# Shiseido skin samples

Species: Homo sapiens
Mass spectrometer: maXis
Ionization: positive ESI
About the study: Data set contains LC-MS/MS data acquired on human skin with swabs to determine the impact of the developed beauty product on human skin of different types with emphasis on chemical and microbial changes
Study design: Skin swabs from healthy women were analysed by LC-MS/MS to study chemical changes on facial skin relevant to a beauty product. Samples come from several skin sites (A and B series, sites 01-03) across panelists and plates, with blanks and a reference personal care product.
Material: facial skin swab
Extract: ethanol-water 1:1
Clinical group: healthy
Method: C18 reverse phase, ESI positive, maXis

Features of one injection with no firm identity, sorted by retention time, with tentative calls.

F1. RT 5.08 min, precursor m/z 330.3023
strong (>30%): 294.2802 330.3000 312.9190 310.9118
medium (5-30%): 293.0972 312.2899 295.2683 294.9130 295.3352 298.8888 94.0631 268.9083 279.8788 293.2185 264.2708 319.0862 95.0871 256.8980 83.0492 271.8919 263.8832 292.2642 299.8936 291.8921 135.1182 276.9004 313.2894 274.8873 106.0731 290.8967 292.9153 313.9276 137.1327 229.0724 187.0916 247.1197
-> Fragments: 312.2899 C19H38NO2+, 294.2802 C19H36NO+, 264.2708 C18H34N+, 135.1182 C10H15+, 95.0871 C7H11+, 83.0492 C5H7O+. Tentative composition C19H40NO3+.

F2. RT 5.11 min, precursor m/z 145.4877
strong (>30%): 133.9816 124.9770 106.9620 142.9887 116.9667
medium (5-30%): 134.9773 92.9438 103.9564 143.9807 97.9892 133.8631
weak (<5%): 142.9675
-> Reads as inorganic or metal-containing ion.

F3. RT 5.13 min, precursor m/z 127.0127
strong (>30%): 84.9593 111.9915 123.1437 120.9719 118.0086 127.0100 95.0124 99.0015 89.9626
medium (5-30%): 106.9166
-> Reads as inorganic or metal-containing ion. A better scan would help confirm this.

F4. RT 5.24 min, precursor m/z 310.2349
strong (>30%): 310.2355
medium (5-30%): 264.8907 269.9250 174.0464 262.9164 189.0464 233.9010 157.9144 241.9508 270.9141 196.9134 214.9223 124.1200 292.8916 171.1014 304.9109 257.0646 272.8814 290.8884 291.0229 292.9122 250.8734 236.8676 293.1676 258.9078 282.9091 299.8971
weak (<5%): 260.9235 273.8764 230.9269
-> Composition C16H33NNaO3+; not identified further. This ion alone may not settle the call. Much of the strong signal is not assigned to this ion.

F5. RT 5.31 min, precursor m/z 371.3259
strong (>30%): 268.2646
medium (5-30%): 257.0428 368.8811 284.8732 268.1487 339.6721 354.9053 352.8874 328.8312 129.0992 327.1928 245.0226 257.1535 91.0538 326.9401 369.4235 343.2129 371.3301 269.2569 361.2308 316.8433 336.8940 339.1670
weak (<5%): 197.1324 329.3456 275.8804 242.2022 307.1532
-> Composition C21H43N2O3+; not identified further. A better scan would help confirm this. Much of the strong signal is not assigned to this ion.

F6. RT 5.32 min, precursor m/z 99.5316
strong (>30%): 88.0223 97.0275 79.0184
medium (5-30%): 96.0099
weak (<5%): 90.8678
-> Unknown.

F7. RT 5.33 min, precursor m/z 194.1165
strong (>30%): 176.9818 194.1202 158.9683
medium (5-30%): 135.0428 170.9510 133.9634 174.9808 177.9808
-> Tentative composition C11H16NO2+. A better scan would help confirm this. Much of the strong signal is not assigned to this ion.

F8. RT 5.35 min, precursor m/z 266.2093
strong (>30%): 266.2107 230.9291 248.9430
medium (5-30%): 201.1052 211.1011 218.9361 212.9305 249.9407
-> Composition C14H29NNaO2+; not identified further. This ion alone may not settle the call. Much of the strong signal is not assigned to this ion.
